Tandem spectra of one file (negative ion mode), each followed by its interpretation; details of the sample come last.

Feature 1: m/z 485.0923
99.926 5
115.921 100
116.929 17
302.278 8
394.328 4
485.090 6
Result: Reads as inorganic or metal-containing ion. Retention 723 s. CE 40.

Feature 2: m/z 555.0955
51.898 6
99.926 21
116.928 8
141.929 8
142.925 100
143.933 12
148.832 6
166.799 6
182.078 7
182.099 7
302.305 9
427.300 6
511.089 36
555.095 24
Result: Reads as inorganic or metal-containing ion. Retention 725 s. CE 40.

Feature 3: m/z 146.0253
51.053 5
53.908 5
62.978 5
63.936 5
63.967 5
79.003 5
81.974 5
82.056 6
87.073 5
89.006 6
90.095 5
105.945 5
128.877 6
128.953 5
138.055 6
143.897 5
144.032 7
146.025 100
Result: Ion formula probably C8H4NO2-. This scan alone may not settle the call. Retention 725 s. CE 40.

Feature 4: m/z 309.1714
67.939 21
99.882 23
101.061 30 C5H9O2-
103.034 19
133.071 19
142.925 40
162.105 78 C11H14O-•
177.017 20
180.078 27
183.139 39 C11H19O2-
190.099 26
199.853 22
219.176 71 C15H23O- loss of C2H2O4
281.177 50 C16H25O4- loss of CO
291.027 24
309.171 100 C17H25O5- (precursor)
Result: The ion is C17H25O5-. This scan alone may not settle the call. Retention 727 s. CE 40.

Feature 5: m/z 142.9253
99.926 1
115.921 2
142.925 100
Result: Ion formula probably C3BrN2-. Retention 724 s. CE 40.

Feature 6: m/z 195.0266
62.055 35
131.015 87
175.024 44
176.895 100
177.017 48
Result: Reads as inorganic or metal-containing ion. This scan alone may not settle the call. Retention 728 s. CE 40.

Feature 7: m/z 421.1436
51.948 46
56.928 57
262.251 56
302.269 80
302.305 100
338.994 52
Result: The ion is C22H26ClO6-. This ion alone may not settle the call. Some main peaks are unassigned, so the spectrum may be mixed. Retention 725 s. CE 40.

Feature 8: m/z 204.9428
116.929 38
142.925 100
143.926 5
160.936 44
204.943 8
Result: Reads as inorganic or metal-containing ion. Retention 725 s. CE 40.

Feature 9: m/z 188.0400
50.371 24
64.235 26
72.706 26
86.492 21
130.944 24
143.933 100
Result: Reads as inorganic or metal-containing ion. This scan alone may not settle the call. Retention 727 s. CE 40.

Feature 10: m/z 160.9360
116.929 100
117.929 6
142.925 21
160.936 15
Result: Reads as inorganic or metal-containing ion. Retention 726 s. CE 40.

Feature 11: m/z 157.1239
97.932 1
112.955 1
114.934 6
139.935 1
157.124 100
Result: Likely formula C9H18O2 ([M-H]-, ion C9H17O2-). Retention 725 s. CE 40.

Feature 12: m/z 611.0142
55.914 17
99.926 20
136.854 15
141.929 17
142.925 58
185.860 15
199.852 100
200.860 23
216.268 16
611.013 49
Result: Reads as inorganic or metal-containing ion. Retention 724 s. CE 40.

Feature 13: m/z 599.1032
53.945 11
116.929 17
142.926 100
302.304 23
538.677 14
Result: Reads as inorganic or metal-containing ion. Retention 726 s. CE 40.

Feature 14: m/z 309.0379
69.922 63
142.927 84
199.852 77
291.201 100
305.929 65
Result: Reads as inorganic or metal-containing ion. The spectrum may be mixed. Retention 723 s. CE 40.

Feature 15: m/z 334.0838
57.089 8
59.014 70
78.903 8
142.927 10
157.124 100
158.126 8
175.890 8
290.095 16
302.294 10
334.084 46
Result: No confident formula. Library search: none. Retention 727 s. CE 40.

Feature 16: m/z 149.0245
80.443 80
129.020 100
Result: Ion formula probably C8H5O3-. This scan alone may not settle the call. Some main peaks are unassigned, so the spectrum may be mixed. Retention 727 s. CE 40.

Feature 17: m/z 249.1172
80.965 100 HO3S-
249.117 11 C11H21O4S- (precursor)
Result: Ion formula probably C11H21O4S-. Retention 725 s. CE 40.

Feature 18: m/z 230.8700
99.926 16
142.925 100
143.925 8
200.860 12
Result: Reads as inorganic or metal-containing ion. The spectrum may be mixed. Retention 723 s. CE 40.

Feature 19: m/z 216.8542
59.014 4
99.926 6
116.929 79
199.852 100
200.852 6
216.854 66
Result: Reads as inorganic or metal-containing ion. Retention 727 s. CE 40.

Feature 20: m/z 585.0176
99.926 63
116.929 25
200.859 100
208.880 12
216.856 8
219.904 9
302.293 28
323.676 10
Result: Reads as inorganic or metal-containing ion. Retention 724 s. CE 40.

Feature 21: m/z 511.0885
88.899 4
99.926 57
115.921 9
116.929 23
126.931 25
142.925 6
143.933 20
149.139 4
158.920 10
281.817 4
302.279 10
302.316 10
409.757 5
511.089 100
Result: Reads as inorganic or metal-containing ion. Retention 725 s. CE 40.

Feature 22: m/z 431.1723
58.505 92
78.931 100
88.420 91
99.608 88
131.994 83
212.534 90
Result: Ion formula probably C23H27O8-. This ion alone may not settle the call. Some main peaks are unassigned, so the spectrum may be mixed. Retention 723 s. CE 40.

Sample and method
Organism or sample type: Mus musculus
Mass spectrometer: Thermo Q Exactive HF hybrid Orbitrap
Genotype: Shank3b knockout
Material: anterior cingulate cortex
Sample metadata: chromatography: Reversed phase; Thermo Hypersil GOLD aQ (100 x 2.1mm,1.9um); sample source: Anterior Cingulate Cortex; treatment: KO
Study: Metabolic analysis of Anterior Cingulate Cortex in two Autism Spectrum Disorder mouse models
